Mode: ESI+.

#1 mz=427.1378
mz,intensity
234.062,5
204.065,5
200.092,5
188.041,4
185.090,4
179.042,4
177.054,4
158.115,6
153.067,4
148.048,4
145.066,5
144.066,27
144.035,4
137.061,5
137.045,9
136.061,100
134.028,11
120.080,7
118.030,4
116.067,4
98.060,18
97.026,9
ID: Likely formula C16H22N6O6S ([M+H]+, ion C16H23N6O6S+). Class: 5'-deoxyribonucleosides. This scan alone may not settle the call. Estimated probability 0.89. It comes off at 153 s.
Fragment ions: 98.060 C5H8NO+ | 120.080 C8H10N+ | 144.066 C6H10NO3+ | 204.065 C11H10NO3+ | 234.062 C9H8N5O3+
Candidates for C16H22N6O6S [M+H]+, with the chance of each: 0.17 CC(=O)NC(CCSCC1OC(n2cnc3c(N)ncnc32)C(O)C1O)C(=O)O (in silico) | 0.83 none of these

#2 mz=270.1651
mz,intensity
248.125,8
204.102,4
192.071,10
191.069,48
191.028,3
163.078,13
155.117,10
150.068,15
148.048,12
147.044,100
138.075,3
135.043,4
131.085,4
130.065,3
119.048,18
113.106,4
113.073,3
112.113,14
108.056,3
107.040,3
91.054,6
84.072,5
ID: Small ions: 112.113 C7H14N+, 91.054 C7H7+. No confident formula. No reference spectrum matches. It comes off at 233 s.

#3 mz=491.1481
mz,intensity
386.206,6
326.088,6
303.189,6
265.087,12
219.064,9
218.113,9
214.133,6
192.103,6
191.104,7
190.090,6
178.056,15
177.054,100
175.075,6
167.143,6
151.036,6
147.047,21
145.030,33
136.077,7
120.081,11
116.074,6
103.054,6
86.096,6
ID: Small ions: 120.081 C8H10N+, 103.054 C8H7+, 86.096 C5H12N+. No confident formula. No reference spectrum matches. It comes off at 237 s.

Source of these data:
Organism or sample type: Mus musculus
Mass spectrometer: maXis
Run details: background: antibiotic treated (ampicillin, vancomycin, neomycin, metronidazole); method: C18 reverse phase, ESI positive, maXis Impact HD; health: healthy; material: feces; extract: methanol-water (7:3); treatment: gavage of Tyrosocholic acid
Project: Antibiotic Mice All Tissue
MassIVE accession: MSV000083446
